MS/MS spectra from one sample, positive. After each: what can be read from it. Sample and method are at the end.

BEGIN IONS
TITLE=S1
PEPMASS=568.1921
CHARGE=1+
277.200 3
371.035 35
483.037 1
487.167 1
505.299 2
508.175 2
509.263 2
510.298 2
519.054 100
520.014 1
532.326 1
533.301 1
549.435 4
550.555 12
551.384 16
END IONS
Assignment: Likely siloxane background ion. A better scan would help confirm this. Retention time: 669 s.

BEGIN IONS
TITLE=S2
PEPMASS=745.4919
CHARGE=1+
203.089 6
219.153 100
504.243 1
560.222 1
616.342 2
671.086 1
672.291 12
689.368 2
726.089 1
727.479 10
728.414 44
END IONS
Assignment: Best ion formula, uncertain: C44H65N4O6+. This ion alone may not settle the call. Some main peaks are unassigned, so the spectrum may be mixed. Retention time: 665 s.

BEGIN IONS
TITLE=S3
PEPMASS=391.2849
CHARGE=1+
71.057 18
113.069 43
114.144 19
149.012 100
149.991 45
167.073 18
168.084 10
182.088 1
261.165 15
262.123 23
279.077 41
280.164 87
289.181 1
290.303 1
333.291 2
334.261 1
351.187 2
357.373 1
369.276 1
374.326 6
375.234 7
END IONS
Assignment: Best ion formula, uncertain: C24H39O4+. A better scan would help confirm this. Some main peaks are unassigned, so the spectrum may be mixed. Retention time: 675 s.

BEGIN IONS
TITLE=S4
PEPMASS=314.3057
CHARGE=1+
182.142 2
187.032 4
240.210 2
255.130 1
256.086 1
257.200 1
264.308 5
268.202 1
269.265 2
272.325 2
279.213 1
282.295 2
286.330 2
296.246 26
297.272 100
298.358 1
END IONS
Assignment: Best ion formula, uncertain: C19H40NO2+. A better scan would help confirm this. Some main peaks are unassigned, so the spectrum may be mixed. Retention time: 589 s.

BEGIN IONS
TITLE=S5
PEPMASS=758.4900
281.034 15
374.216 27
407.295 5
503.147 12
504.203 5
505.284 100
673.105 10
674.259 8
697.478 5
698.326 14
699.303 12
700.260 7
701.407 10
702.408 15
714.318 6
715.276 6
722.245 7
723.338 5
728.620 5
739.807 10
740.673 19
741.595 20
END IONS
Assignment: Ranked ion formulas (unconfirmed): C36H72NO15+ (score 0.19, explains 33%). Retention time: 637 s.

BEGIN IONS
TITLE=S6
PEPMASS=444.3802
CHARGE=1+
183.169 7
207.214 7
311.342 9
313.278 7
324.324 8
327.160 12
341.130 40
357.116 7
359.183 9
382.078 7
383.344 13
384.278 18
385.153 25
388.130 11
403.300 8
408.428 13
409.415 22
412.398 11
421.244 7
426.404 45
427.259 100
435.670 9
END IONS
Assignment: Likely siloxane background ion. A better scan would help confirm this. Retention time: 617 s.

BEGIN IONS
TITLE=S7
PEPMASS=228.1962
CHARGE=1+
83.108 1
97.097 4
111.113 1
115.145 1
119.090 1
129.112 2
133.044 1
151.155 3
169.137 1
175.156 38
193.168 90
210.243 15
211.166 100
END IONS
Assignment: Composition C13H26NO2+; not identified further. A better scan would help confirm this. Some main peaks are unassigned, so the spectrum may be mixed. Retention time: 614 s.

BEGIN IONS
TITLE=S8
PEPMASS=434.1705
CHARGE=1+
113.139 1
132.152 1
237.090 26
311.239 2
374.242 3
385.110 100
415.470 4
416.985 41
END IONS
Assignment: Best ion formula, uncertain: C22H26F2N3O2S+. A better scan would help confirm this. Some main peaks are unassigned, so the spectrum may be mixed. Retention time: 605 s.

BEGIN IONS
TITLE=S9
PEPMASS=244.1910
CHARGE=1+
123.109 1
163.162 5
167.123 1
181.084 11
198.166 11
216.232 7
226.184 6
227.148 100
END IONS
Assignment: Composition C13H26NO3+; not identified further. A better scan would help confirm this. Some main peaks are unassigned, so the spectrum may be mixed. Retention time: 620 s.

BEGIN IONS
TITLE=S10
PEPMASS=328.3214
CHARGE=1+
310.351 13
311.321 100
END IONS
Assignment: Composition C20H42NO2+; not identified further. A better scan would help confirm this. Retention time: 653 s.
Candidates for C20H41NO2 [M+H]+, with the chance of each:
  N,N-Dimethylsphingosine, CCCCCCCCCCCCCC=CC(O)C(CO)N(C)C, p=0.23
  6-(tetradecylamino)hexanoic acid, CCCCCCCCCCCCCCNCCCCCC(=O)O, p=0.03
  none of these, p=0.74

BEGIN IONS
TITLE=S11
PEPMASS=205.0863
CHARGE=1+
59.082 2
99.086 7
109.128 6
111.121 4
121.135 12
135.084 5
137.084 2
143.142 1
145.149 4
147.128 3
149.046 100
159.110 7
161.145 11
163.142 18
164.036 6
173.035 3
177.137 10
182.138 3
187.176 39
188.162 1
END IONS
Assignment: Best ion formula, uncertain: C12H13O3+. A better scan would help confirm this. Some main peaks are unassigned, so the spectrum may be mixed. Retention time: 585 s.

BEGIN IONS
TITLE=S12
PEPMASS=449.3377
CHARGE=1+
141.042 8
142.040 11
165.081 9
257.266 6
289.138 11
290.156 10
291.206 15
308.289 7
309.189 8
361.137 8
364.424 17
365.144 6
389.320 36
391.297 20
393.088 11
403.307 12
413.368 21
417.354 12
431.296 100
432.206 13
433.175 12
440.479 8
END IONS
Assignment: Best ion formula, uncertain: C26H45N2O4+. Retention time: 670 s.

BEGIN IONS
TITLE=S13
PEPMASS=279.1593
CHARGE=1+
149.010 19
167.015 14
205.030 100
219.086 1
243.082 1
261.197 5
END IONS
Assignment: Composition C16H23O4+; not identified further. A better scan would help confirm this. Some main peaks are unassigned, so the spectrum may be mixed. Retention time: 672 s.

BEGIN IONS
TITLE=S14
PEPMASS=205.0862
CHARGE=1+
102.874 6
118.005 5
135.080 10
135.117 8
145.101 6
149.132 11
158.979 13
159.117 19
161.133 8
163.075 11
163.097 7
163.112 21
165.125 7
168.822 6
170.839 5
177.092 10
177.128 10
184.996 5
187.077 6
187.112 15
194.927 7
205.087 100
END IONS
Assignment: Best ion formula, uncertain: C12H13O3+. Retention time: 650 s.

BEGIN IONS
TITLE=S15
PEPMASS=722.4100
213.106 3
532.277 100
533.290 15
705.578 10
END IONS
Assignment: Likely formula C42H57N3O6 ([M+Na]+, ion C42H57N3NaO6+). Class: Benzene and substituted derivatives. A better scan would help confirm this. Retention time: 636 s.
Candidates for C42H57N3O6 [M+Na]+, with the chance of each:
  Antioxidant TH-1790, Cc1cc(C(C)(C)C)c(O)c(C)c1Cn1c(=O)n(Cc2c(C)cc(C(C)(C)C)c(O)c2C)c(=O)n(Cc2c(C)cc(C(C)(C)C)c(O)c2C)c1=O, p=0.30
  CCc1cc(Cn2c(=O)n(Cc3cc(CC)c(O)c(C(C)(C)C)c3)c(=O)n(Cc3cc(CC)c(O)c(C(C)(C)C)c3)c2=O)cc(C(C)(C)C)c1O, p=0.03
  CC(C)c1cc(Cn2c(=O)n(Cc3cc(C(C)C)c(O)c(C(C)C)c3)c(=O)n(Cc3cc(C(C)C)c(O)c(C(C)C)c3)c2=O)cc(C(C)C)c1O, p=0.03
  none of these, p=0.64

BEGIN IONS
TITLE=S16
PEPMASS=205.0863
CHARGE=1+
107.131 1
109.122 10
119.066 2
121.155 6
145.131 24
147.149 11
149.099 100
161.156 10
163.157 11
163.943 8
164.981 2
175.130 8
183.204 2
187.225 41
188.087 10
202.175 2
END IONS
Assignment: Best ion formula, uncertain: C12H13O3+. A better scan would help confirm this. Some main peaks are unassigned, so the spectrum may be mixed. Retention time: 695 s.

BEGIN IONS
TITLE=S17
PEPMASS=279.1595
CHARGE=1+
149.024 100 C8H5O3+
156.174 1
156.181 1
197.798 1
279.156 7
END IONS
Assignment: Likely formula C16H22O4 ([M+H]+, ion C16H23O4+). Retention time: 602 s.
Candidates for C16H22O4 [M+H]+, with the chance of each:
  Dibutyl phthalate, CCCCOC(=O)c1ccccc1C(=O)OCCCC, p=0.34
  Diisobutyl phthalate, CC(C)COC(=O)c1ccccc1C(=O)OCC(C)C, p=0.05
  Octyl hydrogen phthalate, CCCCCCCCOC(=O)c1ccccc1C(=O)O, p=0.05
  none of these, p=0.56

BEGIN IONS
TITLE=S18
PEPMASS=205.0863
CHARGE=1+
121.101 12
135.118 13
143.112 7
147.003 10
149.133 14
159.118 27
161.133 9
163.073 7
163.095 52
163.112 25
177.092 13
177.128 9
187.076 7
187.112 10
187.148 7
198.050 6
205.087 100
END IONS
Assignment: Best ion formula, uncertain: C12H13O3+. A better scan would help confirm this. Retention time: 608 s.

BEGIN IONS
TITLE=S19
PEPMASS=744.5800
97.101 7 C7H13+
99.117 2
111.117 6 C8H15+
113.133 1
117.091 12 C6H13O2+
125.133 2
131.071 5 C6H11O3+
133.086 100 C6H13O3+
135.102 2
161.118 2
175.097 4
177.113 36 C8H17O4+
221.139 6 C10H21O5+
225.259 2
265.165 2
269.285 3
309.193 1
313.311 7 C20H41O2+
357.337 3
503.308 2
727.559 3
744.583 3 precursor
END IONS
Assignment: [M+NH4]+ of C38H78O12; a weak lead is CCCCCCCCCCCCCCCCOCCOCCOCCOCCOCCOCCOCCOCCOCCOCCOCCO or something close to it. Retention time: 585 s.
Candidates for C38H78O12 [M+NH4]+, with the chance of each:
  CCCCCCCCCCCCCCCCOCCOCCOCCOCCOCCOCCOCCOCCOCCOCCOCCO, p=0.62
  none of these, p=0.38

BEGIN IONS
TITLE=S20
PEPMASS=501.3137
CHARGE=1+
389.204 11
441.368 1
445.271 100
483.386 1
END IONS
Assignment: Best ion formula, uncertain: C30H46O4P+. A better scan would help confirm this. Some main peaks are unassigned, so the spectrum may be mixed. Retention time: 689 s.

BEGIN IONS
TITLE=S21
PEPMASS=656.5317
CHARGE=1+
97.101 8 C7H13+
99.117 2
111.117 5 C8H15+
117.091 10 C6H13O2+
125.132 2
131.070 4
133.086 100
135.102 2
141.164 1
161.116 1
175.098 1
177.113 27
184.074 5
221.139 3
225.258 2
269.284 1
283.172 1
313.310 2
371.228 1
415.253 1
544.197 1
600.255 1
END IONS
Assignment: [M+NH4]+ of C34H70O10; a weak lead is CCCCCCCCCCCCCCCCOCCOCCOCCOCCOCCOCCOCCOCCOCCO or something close to it. Retention time: 606 s.
Candidates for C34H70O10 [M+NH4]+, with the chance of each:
  CCCCCCCCCCCCCCCCOCCOCCOCCOCCOCCOCCOCCOCCOCCO, p=0.62
  none of these, p=0.38

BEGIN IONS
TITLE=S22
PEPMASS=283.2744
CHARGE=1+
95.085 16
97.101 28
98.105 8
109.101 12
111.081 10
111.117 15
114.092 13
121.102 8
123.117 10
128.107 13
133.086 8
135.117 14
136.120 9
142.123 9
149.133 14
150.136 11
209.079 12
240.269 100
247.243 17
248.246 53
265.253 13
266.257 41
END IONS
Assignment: Mass differences fit HNCO to 240.269. By mass alone: 123.117 C9H15+, 111.117 C8H15+, 109.101 C8H13+, 97.101 C7H13+, 95.085 C7H11+. Retention time: 590 s.

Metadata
MS platform: LTQ Velos ETD
Study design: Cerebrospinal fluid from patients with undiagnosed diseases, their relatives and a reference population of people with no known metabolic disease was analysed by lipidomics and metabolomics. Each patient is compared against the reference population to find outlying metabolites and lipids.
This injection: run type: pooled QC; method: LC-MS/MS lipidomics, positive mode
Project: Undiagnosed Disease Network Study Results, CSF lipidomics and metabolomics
